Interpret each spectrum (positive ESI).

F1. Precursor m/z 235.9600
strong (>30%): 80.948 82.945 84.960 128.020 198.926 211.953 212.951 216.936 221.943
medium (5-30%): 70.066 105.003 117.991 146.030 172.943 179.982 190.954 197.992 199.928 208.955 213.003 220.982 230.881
Reads as inorganic or metal-containing ion. Retention time: 0.3 min.

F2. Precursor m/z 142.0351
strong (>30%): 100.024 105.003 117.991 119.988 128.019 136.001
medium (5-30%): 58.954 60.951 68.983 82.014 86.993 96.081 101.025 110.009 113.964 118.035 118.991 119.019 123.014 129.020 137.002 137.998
Probably not a sample metabolite as such: magnesium adduct ion, MgC4H8NO3+. Retention time: 0.3 min.

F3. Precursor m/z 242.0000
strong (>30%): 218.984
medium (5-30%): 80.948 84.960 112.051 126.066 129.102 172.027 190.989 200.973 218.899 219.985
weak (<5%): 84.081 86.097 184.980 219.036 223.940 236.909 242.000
Reads as inorganic or metal-containing ion. Retention time: 0.4 min.

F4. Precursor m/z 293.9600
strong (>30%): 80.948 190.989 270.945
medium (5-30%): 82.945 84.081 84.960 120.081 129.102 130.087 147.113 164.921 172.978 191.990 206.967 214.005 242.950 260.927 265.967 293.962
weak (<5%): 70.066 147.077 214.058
Reads as inorganic or metal-containing ion. Retention time: 0.4 min.

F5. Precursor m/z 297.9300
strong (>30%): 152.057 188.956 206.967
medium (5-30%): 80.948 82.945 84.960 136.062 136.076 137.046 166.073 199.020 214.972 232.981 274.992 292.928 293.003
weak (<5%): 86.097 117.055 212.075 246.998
Reads as inorganic or metal-containing ion. A better scan would help confirm this. Retention time: 0.4 min.

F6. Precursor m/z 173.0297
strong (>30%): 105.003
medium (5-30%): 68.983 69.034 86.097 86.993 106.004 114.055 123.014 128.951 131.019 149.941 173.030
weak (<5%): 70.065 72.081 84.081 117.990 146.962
No confident formula. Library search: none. Retention time: 0.4 min.

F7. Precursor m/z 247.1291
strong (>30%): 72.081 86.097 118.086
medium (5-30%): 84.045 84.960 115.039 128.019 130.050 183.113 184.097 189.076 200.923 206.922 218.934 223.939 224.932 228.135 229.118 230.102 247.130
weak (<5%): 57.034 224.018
Ion C10H19N2O5+, likely [M+H]+ of C10H18N2O5; structure open. Likely class: Carboxylic acids and derivatives. Retention time: 0.4 min.
Possible structures for C10H18N2O5 [M+H]+ (probability): Ile-Asp, CCC(C)C(N)C(=O)NC(CC(=O)O)C(=O)O: 13%; Leu-Asp, CC(C)CC(N)C(=O)NC(CC(=O)O)C(=O)O: 11%; Asp-Ile, CCC(C)C(NC(=O)C(N)CC(=O)O)C(=O)O: 7%; other: 69%
Peak assignments: 247.130 C10H19N2O5+ precursor; 230.102 C10H16NO5+ (NH3 lost); 229.118 C10H17N2O4+ (H2O lost); 189.076 C8H13O5+ (C2H6N2 lost); 184.097 C9H14NO3+ (CH5NO2 lost); 183.113 C9H15N2O2+ (CH2O2 + H2O lost); 130.050 C5H8NO3+; 118.086 C5H12NO2+; 115.039 C5H7O3+; 86.097 C5H12N+; 84.045 C4H6NO+; 72.081 C4H10N+; 57.034 C3H5O+

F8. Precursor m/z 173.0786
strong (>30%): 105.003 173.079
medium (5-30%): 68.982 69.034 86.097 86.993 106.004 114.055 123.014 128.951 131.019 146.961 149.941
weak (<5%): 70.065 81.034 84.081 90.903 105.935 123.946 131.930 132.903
Tentative composition C6H14NaO4+. A better scan would help confirm this. Much of the strong signal is not assigned to this ion. Retention time: 0.4 min.

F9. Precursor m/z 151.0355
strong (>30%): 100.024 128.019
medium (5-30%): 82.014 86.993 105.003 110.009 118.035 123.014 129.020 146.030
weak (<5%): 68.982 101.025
Probably not a sample metabolite as such: magnesium adduct ion, MgC5H7N2O2+. Retention time: 0.4 min.

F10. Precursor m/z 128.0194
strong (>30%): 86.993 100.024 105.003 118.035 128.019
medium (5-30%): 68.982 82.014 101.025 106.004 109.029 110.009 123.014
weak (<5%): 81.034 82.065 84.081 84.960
Probably not a sample metabolite as such: magnesium adduct ion, MgC3H6NO3+. Retention time: 0.4 min.

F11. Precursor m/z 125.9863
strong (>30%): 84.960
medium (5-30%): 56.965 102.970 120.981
Probably not a sample metabolite as such: calcium adduct ion, CaC3H4NO2+. Retention time: 0.4 min.

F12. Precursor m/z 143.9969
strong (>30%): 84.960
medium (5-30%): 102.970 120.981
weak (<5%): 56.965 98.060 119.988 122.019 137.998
Reads as inorganic or metal-containing ion. Retention time: 0.4 min.

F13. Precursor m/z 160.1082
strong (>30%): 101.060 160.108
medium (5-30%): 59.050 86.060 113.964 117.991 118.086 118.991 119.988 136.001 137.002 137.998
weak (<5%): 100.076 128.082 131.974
[M+H]+ of C6H13N3O2; a weak lead is Guanidinobutyric acid methyl ester, COC(=O)CCCNC(=N)N or something close to it. Likely class: Carboxylic acids and derivatives. Retention time: 0.4 min.
Possible structures for C6H13N3O2 [M+H]+ (probability): Guanidinobutyric acid methyl ester, COC(=O)CCCNC(=N)N: 32%; other: 68%
Peak assignments: 160.108 C6H14N3O2+ precursor; 128.082 C5H10N3O+ (CH4O lost); 118.086 C5H12NO2+ (CH2N2 lost); 101.060 C5H9O2+ (CH5N3 lost); 86.060 C4H8NO+ (C2H6N2O lost); 59.050 C3H7O+

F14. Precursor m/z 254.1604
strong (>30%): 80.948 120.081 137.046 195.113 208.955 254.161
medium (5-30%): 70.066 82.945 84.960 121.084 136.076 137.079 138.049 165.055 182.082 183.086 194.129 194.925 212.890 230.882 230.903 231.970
Tentative composition C11H20N5O2+. A better scan would help confirm this. Retention time: 0.4 min.
Possible structures for C11H19N5O2 [M+H]+ (probability): Verpacamide A, NC(N)=NCCCC1NC(=O)C2CCCN2C1=O: 24%; other: 76%
Peak assignments: 254.161 C11H20N5O2+ precursor; 195.113 C10H15N2O2+ (CH5N3 lost); 194.129 C10H16N3O+ (CH4N2O lost); 137.046 C5H5N4O+; 136.076 C8H10NO+; 120.081 C8H10N+; 70.066 C4H8N+

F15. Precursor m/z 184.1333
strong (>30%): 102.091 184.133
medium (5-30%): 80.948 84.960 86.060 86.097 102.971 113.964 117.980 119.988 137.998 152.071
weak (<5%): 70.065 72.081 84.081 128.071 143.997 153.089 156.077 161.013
Ion C10H18NO2+, likely [M+H]+ of C10H17NO2; structure open. Retention time: 0.4 min.
Peak assignments: 184.133 C10H18NO2+ precursor; 102.091 C5H12NO+ (C5H6O lost); 86.097 C5H12N+ (C5H6O2 lost); 86.060 C4H8NO+ (C6H10O lost); 70.065 C4H8N+

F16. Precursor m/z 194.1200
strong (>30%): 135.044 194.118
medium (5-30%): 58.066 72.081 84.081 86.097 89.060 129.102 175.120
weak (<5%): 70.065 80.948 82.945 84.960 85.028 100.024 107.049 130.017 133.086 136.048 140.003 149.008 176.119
Ion C11H16NO2+, likely [M+H]+ of C11H15NO2; structure open. Retention time: 0.4 min.
Peak assignments: 194.118 C11H16NO2+ precursor; 135.044 C8H7O2+ (C3H9N lost); 86.097 C5H12N+; 84.081 C5H10N+; 72.081 C4H10N+; 70.065 C4H8N+; 58.066 C3H8N+

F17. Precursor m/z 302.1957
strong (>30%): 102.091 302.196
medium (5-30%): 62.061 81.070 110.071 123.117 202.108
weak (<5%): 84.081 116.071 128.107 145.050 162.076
Tentatively CC1(C)CC(OC(=O)CCC(=O)O)CC(C)(C)N1CCO (C15H27NO5, [M+H]+). Retention time: 0.5 min.
Possible structures for C15H27NO5 [M+H]+ (probability): CC1(C)CC(OC(=O)CCC(=O)O)CC(C)(C)N1CCO: 63%; CC1(C)CC(O)CC(C)(C)N1CCOC(=O)CCC(=O)O: 5%; CCON1C(C)(C)CC(OC(=O)CCC(=O)O)CC1(C)C: 4%; CC(O)N1C(C)(C)CC(OC(=O)CCC(=O)O)CC1(C)C: 3%; other: 25%
Peak assignments: 302.196 C15H28NO5+ precursor; 202.108 C9H16NO4+; 162.076 C6H12NO4+; 123.117 C9H15+; 102.091 C5H12NO+; 81.070 C6H9+; 62.061 C2H8NO+

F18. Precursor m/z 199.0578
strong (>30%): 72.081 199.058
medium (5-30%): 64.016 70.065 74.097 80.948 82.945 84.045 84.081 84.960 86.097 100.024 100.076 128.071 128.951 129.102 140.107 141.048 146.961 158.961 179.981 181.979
No confident formula. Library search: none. Retention time: 0.5 min.

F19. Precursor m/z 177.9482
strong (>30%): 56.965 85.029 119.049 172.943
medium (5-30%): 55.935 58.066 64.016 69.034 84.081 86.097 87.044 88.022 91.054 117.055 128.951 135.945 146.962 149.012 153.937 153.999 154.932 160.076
Reads as inorganic or metal-containing ion. A better scan would help confirm this. Retention time: 0.5 min.

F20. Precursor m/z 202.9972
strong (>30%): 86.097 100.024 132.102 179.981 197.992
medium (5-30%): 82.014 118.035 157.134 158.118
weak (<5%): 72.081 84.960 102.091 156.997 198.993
No confident formula. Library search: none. Retention time: 0.5 min.

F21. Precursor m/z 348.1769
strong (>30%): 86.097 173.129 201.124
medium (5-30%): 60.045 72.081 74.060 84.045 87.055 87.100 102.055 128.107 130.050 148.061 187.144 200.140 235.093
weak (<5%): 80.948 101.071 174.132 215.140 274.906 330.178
Ion C14H26N3O7+, likely [M+H]+ of C14H25N3O7; structure open. Retention time: 0.5 min.
Possible structures for C14H25N3O7 [M+H]+ (probability): Leu-Ser-Glu, CC(C)CC(N)C(=O)NC(CO)C(=O)NC(CCC(=O)O)C(=O)O: 17%; other: 83%
Peak assignments: 235.093 C8H15N2O6+; 215.140 C10H19N2O3+; 201.124 C9H17N2O3+; 200.140 C9H18N3O2+; 187.144 C9H19N2O2+; 173.129 C8H17N2O2+; 148.061 C5H10NO4+; 130.050 C5H8NO3+; 128.107 C7H14NO+; 102.055 C4H8NO2+; 101.071 C4H9N2O+; 87.055 C3H7N2O+; 86.097 C5H12N+; 84.045 C4H6NO+; 74.060 C3H8NO+; 72.081 C4H10N+; 60.045 C2H6NO+

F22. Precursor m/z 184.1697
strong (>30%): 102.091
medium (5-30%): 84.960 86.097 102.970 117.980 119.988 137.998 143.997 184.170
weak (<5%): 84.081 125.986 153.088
Ion C11H22NO+, likely [M+H]+ of C11H21NO; structure open. Retention time: 0.5 min.
Peak assignments: 184.170 C11H22NO+ precursor; 102.091 C5H12NO+ (C6H10 lost); 86.097 C5H12N+ (C6H10O lost)

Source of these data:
Source given for the study: environmental samples
Mass spectrometer: Q Exactive
Preparation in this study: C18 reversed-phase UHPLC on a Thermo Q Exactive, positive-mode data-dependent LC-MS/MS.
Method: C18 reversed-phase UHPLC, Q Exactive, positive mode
Project: EMP 500 Metabolomics
